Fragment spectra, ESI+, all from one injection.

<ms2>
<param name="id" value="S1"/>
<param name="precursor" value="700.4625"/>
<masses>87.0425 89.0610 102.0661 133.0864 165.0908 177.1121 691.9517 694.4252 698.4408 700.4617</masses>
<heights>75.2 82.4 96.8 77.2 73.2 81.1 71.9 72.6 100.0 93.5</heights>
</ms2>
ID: Best ion formula, uncertain: C35H67NNaO11+. This ion alone may not settle the call. RT 6.4 min.

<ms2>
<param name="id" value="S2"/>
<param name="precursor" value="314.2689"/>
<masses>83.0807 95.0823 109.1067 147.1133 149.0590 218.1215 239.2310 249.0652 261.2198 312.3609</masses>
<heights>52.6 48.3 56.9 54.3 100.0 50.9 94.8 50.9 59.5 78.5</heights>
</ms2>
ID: Composition C18H36NO3+; not identified further. Some main peaks are unassigned, so the spectrum may be mixed. RT 7.0 min.

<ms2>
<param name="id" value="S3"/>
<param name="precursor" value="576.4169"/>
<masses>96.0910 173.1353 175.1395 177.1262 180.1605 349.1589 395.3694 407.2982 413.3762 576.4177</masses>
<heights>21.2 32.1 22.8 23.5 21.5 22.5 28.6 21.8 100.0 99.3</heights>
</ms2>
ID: No confident formula. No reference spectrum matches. RT 7.1 min.

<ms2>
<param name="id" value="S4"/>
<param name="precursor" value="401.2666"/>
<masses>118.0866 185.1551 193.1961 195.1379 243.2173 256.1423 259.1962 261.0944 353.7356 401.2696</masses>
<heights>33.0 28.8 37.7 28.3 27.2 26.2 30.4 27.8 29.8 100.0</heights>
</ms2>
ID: Small ions: 118.0866 C5H12NO2+. No confident formula. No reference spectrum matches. RT 7.4 min.

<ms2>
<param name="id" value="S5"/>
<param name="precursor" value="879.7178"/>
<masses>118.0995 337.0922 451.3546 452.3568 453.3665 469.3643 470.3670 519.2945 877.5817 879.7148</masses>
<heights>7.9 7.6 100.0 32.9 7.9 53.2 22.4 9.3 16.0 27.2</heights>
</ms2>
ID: Likely formula C29H48O2 ([2M+Na]+, ion C58H96NaO4+). This ion alone may not settle the call. RT 8.9 min.

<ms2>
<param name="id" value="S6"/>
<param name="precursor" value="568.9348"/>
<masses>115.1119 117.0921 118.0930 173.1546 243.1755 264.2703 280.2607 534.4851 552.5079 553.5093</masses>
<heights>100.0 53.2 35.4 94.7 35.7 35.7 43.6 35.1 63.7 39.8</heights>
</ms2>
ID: Small ions: 173.1546 C10H21O2+, 117.0921 C6H13O2+. No confident formula. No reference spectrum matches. RT 9.0 min.

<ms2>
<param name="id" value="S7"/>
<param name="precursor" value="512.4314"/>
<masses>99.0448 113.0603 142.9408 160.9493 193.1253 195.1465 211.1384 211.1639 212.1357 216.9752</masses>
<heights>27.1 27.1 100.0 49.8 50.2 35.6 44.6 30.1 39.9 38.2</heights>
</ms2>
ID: Small ions: 113.0603 C6H9O2+, 99.0448 C5H7O2+. No confident formula. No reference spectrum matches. RT 9.2 min.

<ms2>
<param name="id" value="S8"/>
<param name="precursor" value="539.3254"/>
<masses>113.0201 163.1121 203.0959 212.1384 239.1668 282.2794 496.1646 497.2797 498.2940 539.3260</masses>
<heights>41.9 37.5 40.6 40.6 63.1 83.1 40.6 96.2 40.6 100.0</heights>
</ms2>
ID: Precursor loses C3H6 to 497.2797. No confident formula. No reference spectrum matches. RT 9.3 min.

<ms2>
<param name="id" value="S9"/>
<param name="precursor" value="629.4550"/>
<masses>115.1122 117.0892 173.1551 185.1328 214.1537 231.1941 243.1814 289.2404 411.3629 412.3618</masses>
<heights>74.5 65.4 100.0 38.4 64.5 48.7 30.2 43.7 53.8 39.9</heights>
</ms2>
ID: Small ions: 115.1122 C7H15O+. No confident formula. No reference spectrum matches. RT 9.4 min.

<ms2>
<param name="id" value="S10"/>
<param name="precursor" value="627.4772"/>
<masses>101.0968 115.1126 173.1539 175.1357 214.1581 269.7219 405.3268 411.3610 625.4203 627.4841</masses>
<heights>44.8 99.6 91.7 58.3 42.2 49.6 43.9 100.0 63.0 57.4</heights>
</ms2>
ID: Small ions: 115.1126 C7H15O+, 101.0968 C6H13O+. No confident formula. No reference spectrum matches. RT 9.4 min.

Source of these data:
Source given for the study: Homo sapiens
MS platform: maXis
Preparation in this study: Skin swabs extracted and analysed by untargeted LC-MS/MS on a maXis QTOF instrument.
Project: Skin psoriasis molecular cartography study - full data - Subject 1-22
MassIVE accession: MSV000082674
